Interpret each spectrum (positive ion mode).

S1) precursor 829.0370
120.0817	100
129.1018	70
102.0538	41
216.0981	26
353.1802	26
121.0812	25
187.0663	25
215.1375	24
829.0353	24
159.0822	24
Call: Fragments with one fitting formula: 120.0817 C8H10N+, 102.0538 C4H8NO2+. No formula scored well. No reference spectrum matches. Observed at 6.6 min.

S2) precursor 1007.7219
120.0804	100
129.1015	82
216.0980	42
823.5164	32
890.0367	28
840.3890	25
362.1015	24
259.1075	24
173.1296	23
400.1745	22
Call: Fragments with one fitting formula: 120.0804 C8H10N+. No formula scored well. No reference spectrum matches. Observed at 6.7 min.

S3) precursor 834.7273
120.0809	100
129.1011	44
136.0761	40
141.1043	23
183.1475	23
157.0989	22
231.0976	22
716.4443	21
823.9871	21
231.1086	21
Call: Fragments with one fitting formula: 136.0761 C8H10NO+, 120.0809 C8H10N+. No formula scored well. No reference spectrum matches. Observed at 6.7 min.

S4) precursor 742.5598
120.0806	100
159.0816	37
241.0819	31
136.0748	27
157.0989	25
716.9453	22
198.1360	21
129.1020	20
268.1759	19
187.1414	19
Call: Fragments with one fitting formula: 120.0806 C8H10N+. No formula scored well. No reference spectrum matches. Observed at 6.8 min.

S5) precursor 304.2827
256.2626	100	C16H34NO+ (CH4O2 lost)
304.2833	49	precursor
257.2685	26
133.9298	16
233.9082	11
151.1479	10	C11H19+
256.8437	10
133.0639	10
258.2729	9
132.0547	9
Call: Ion formula probably C17H38NO3+. Confidence 0.59. Observed at 7.5 min.

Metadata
Organism: Homo sapiens
Acquired on: maXis
Preparation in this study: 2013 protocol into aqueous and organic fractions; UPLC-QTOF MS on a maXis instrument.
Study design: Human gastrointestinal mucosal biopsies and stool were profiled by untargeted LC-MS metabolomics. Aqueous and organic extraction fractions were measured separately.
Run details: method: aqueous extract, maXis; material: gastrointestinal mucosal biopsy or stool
Project: Human dataset
